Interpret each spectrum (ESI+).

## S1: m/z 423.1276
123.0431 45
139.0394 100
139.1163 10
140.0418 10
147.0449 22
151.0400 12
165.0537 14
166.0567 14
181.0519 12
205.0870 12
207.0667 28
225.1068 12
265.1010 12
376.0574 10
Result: [M+H]+ of C20H22O10; a weak lead is Oc1ccc(C2Oc3cc(OC4OCC(O)C(O)C4O)cc(O)c3CC2O)cc1O or something close to it. tR 2.0 min.
Annotated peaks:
- m/z 123.0431 C7H7O2+
- m/z 139.0394 C7H7O3+
- m/z 147.0449 C9H7O2+
- m/z 151.0400 C8H7O3+
- m/z 165.0537 C9H9O3+
- m/z 205.0870 C12H13O3+
Structure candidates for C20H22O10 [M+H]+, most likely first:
- Oc1ccc(C2Oc3cc(OC4OCC(O)C(O)C4O)cc(O)c3CC2O)cc1O, p=0.18
- OCC1OC(Oc2cc(O)c3c(c2)OC(c2ccc(O)c(O)c2)C(O)C3)C(O)C1O, p=0.07
- Oc1cc(O)c2c(c1)OC(c1ccc(O)c(O)c1)C(OC1OCC(O)C(O)C1O)C2, p=0.04
- not listed, p=0.71

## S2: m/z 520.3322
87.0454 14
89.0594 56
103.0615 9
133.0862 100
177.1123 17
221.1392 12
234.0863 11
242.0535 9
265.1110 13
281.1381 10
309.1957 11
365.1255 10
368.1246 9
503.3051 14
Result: Likely undecaethylene glycol, OCCOCCOCCOCCOCCOCCOCCOCCOCCOCCOCCO (C22H46O12, [M+NH4]+). tR 2.4 min.
Annotated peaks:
- m/z 89.0594 C4H9O2+ from *CCOCCO
- m/z 177.1123 C8H17O4+ from *CCOCCOCCOCCO
- m/z 221.1392 C10H21O5+ from *CCOCCOCCOCCOCCO
- m/z 281.1381 C15H21O5+
- m/z 503.3051 C22H47O12+ (NH3 lost)
Structure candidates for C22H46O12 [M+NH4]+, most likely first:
- undecaethylene glycol, OCCOCCOCCOCCOCCOCCOCCOCCOCCOCCOCCO, p=0.85
- not listed, p=0.15

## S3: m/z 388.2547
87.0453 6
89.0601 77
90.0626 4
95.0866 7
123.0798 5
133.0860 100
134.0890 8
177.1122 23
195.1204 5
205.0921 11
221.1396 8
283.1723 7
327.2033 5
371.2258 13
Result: Likely Octaethylene glycol, OCCOCCOCCOCCOCCOCCOCCOCCO (C16H34O9, [M+NH4]+). tR 2.4 min.
Annotated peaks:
- m/z 89.0601 C4H9O2+ from *CCOCCO
- m/z 95.0866 C7H11+
- m/z 123.0798 C8H11O+
- m/z 177.1122 C8H17O4+ from *CCOCCOCCOCCO
- m/z 327.2033 C14H31O8+ from *OCCOCCOCCOCCOCCOCCOCCO
- m/z 371.2258 C16H35O9+ (NH3 lost)
Structure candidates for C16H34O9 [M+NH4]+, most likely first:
- Octaethylene glycol, OCCOCCOCCOCCOCCOCCOCCOCCO, p=0.90
- not listed, p=0.10

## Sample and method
Organism: Homo sapiens
MS platform: maXis
Treatment: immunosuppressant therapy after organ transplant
Side: Right
Material: hand skin swab
Time: lab visit
Method: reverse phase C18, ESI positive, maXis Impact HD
Clinical group: transplant recipients, chronic illness
Extract: methanol 100%
Title: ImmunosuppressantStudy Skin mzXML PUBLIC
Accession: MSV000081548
